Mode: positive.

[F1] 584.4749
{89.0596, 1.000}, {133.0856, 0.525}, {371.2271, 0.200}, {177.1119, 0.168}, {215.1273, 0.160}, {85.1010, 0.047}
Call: Tentatively CCCCCCCCCCCCCCOCCOCCOCCOCCOCCOCCOCCOCCO or a related isomer (C30H62O9, [M+NH4]+). Retention 7.1 min.
Annotated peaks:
m/z 371.2271 C16H35O9+
m/z 215.1273 C11H19O4+
m/z 177.1119 C8H17O4+
m/z 133.0856 C6H13O3+
m/z 89.0596 C4H9O2+
m/z 85.1010 C6H13+
Chance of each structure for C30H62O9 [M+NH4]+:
62% CCCCCCCCCCCCCCOCCOCCOCCOCCOCCOCCOCCOCCO
38% none of these

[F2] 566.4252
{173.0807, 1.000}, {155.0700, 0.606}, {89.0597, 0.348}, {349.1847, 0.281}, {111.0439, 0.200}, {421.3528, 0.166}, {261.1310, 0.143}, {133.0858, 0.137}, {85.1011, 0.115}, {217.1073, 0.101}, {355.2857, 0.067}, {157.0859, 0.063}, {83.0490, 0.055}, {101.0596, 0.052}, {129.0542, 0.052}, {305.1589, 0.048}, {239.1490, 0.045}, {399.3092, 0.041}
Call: Ion formula probably C29H60NO9+. This ion alone may not settle the call. Retention 7.2 min.
Annotated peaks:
m/z 421.3528 C23H49O6+
m/z 305.1589 C14H25O7+
m/z 239.1490 C10H23O6+
m/z 217.1073 C10H17O5+
m/z 173.0807 C8H13O4+
m/z 157.0859 C8H13O3+
m/z 155.0700 C8H11O3+
m/z 133.0858 C6H13O3+
m/z 129.0542 C6H9O3+
m/z 111.0439 C6H7O2+
m/z 101.0596 C5H9O2+
m/z 89.0597 C4H9O2+
m/z 85.1011 C6H13+
m/z 83.0490 C5H7O+

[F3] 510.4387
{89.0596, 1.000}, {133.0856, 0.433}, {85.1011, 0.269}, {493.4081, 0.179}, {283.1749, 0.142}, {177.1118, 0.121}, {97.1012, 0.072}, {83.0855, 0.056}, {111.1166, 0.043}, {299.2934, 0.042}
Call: Fragments with one fitting formula: 133.0856 C6H13O3+, 97.1012 C7H13+, 89.0596 C4H9O2+, 85.1011 C6H13+, 83.0855 C6H11+. Retention 7.4 min.

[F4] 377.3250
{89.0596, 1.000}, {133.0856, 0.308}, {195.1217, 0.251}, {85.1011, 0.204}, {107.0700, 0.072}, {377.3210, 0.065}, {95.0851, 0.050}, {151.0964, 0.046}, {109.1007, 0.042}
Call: Tentatively 2-[2-[2-(2-tridecoxyethoxy)ethoxy]ethoxy]ethanol, CCCCCCCCCCCCCOCCOCCOCCOCCO or a related isomer (C21H44O5, [M+H]+). Class: Organooxygen compounds. Retention 6.9 min.
Annotated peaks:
m/z 195.1217 C8H19O5+
m/z 151.0964 C6H15O4+
m/z 109.1007 C8H13+
m/z 107.0700 C4H11O3+
m/z 95.0851 C7H11+
m/z 85.1011 C6H13+
Chance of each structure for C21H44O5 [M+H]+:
60% 2-[2-[2-(2-tridecoxyethoxy)ethoxy]ethoxy]ethanol, CCCCCCCCCCCCCOCCOCCOCCOCCO
40% none of these

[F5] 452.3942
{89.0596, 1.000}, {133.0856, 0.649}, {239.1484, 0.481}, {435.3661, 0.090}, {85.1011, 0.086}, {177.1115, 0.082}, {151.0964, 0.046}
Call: [M+NH4]+ of C24H50O6; probably CCCCCCCCCCCCCCOCCOCCOCCOCCOCCO or a near isomer. Retention 7.2 min.
Annotated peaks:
m/z 435.3661 C24H51O6+
m/z 239.1484 C10H23O6+
m/z 151.0964 C6H15O4+
m/z 85.1011 C6H13+
Chance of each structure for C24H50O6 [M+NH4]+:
74% CCCCCCCCCCCCCCOCCOCCOCCOCCOCCO
26% none of these

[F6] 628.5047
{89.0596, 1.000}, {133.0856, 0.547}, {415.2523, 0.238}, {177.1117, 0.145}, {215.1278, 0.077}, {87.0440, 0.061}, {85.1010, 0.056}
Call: Fragments with one fitting formula: 133.0856 C6H13O3+, 89.0596 C4H9O2+, 87.0440 C4H7O2+, 85.1010 C6H13+. Retention 7.1 min.

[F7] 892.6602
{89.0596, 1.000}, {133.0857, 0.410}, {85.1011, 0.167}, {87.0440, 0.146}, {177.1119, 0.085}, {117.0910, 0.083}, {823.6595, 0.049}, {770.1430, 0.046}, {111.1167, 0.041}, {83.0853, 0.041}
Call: Tentatively CCCCCCCCCCCCCCOCCOCCOCCOCCOCCOCCOCCOCCOCCOCCOCCOCCOCCOCCOCCO or a related isomer (C44H90O16, [M+NH4]+). Retention 7.1 min.
Annotated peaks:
m/z 177.1119 C8H17O4+
m/z 133.0857 C6H13O3+
m/z 117.0910 C6H13O2+
m/z 111.1167 C8H15+
m/z 89.0596 C4H9O2+
m/z 87.0440 C4H7O2+
m/z 85.1011 C6H13+
m/z 83.0853 C6H11+
Chance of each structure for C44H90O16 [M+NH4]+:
33% CCCCCCCCCCCCCCOCCOCCOCCOCCOCCOCCOCCOCCOCCOCCOCCOCCOCCOCCOCCO
67% none of these

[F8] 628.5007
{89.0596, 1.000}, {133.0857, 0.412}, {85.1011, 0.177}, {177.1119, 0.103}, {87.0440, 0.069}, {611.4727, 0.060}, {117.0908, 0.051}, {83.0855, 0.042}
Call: Tentatively CCCCCCCCCCCCCCOCCOCCOCCOCCOCCOCCOCCOCCOCCO or a related isomer (C32H66O10, [M+NH4]+). Retention 7.2 min.
Annotated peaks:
m/z 611.4727 C32H67O10+
m/z 177.1119 C8H17O4+
m/z 133.0857 C6H13O3+
m/z 117.0908 C6H13O2+
m/z 89.0596 C4H9O2+
m/z 87.0440 C4H7O2+
m/z 85.1011 C6H13+
m/z 83.0855 C6H11+
Chance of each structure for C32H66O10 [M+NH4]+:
63% CCCCCCCCCCCCCCOCCOCCOCCOCCOCCOCCOCCOCCOCCO
37% none of these

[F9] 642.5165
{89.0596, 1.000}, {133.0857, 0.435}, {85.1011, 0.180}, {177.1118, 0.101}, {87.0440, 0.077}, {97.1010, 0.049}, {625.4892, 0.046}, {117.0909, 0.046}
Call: Tentatively CCCCCCCCCCCCCCCOCCOCCOCCOCCOCCOCCOCCOCCOCCO or a related isomer (C33H68O10, [M+NH4]+). Retention 7.5 min.
Annotated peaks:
m/z 625.4892 C33H69O10+
m/z 177.1118 C8H17O4+
m/z 133.0857 C6H13O3+
m/z 117.0909 C6H13O2+
m/z 97.1010 C7H13+
m/z 89.0596 C4H9O2+
m/z 87.0440 C4H7O2+
m/z 85.1011 C6H13+
Chance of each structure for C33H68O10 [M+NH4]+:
51% CCCCCCCCCCCCCCCOCCOCCOCCOCCOCCOCCOCCOCCOCCO
49% none of these

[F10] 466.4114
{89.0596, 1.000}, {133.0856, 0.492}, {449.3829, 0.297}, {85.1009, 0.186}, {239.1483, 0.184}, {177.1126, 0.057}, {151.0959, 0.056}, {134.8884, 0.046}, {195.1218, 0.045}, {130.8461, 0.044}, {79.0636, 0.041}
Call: Tentatively CCCCCCCCCCCCCCCOCCOCCOCCOCCOCCO or a related isomer (C25H52O6, [M+NH4]+). Retention 7.4 min.
Annotated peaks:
m/z 449.3829 C25H53O6+
m/z 239.1483 C10H23O6+
m/z 195.1218 C8H19O5+
m/z 151.0959 C6H15O4+
m/z 85.1009 C6H13+
Chance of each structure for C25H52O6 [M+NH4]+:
52% CCCCCCCCCCCCCCCOCCOCCOCCOCCOCCO
48% none of these

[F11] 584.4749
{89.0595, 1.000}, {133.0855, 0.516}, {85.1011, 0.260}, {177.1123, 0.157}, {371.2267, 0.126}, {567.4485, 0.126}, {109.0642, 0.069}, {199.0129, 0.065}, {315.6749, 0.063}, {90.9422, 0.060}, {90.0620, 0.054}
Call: Neutral losses: NH3 to 567.4485. Fragments with one fitting formula: 133.0855 C6H13O3+, 89.0595 C4H9O2+, 85.1011 C6H13+. Retention 7.3 min.

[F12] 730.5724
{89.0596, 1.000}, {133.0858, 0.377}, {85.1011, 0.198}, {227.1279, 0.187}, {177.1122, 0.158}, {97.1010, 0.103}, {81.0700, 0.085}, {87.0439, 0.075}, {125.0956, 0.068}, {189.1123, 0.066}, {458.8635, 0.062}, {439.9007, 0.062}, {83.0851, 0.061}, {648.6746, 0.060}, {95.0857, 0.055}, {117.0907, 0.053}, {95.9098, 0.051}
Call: Fragments with one fitting formula: 133.0858 C6H13O3+, 125.0956 C8H13O+, 117.0907 C6H13O2+, 97.1010 C7H13+, 95.0857 C7H11+, 89.0596 C4H9O2+, 87.0439 C4H7O2+, 85.1011 C6H13+, 83.0851 C6H11+, 81.0700 C6H9+. Retention 7.5 min.

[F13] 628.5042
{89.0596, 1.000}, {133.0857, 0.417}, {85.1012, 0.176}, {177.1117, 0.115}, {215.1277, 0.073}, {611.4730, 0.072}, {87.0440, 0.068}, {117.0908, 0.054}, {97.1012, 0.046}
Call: Fragments with one fitting formula: 133.0857 C6H13O3+, 117.0908 C6H13O2+, 89.0596 C4H9O2+, 87.0440 C4H7O2+, 85.1012 C6H13+. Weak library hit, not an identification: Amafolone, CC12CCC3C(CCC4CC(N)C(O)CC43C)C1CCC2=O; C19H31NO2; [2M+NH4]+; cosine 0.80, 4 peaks. Retention 7.2 min.

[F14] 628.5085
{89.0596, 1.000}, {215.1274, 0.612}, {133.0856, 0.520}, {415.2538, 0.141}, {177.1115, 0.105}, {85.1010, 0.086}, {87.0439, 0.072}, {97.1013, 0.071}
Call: Fragments with one fitting formula: 133.0856 C6H13O3+, 97.1013 C7H13+, 89.0596 C4H9O2+, 87.0439 C4H7O2+, 85.1010 C6H13+. Retention 7.1 min.

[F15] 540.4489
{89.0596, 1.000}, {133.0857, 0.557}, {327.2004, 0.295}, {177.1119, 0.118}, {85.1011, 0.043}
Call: Tentatively CCCCCCCCCCCCCCOCCOCCOCCOCCOCCOCCOCCO or a related isomer (C28H58O8, [M+NH4]+). Retention 7.2 min.
Annotated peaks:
m/z 327.2004 C14H31O8+
m/z 85.1011 C6H13+
Chance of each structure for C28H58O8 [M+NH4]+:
60% CCCCCCCCCCCCCCOCCOCCOCCOCCOCCOCCOCCO
40% none of these

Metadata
Study organism: Homo sapiens
Mass spectrometer: Q Exactive
Extract: ethanol
Setting: house
Material: surface swab
Study: Homechem LCMS data
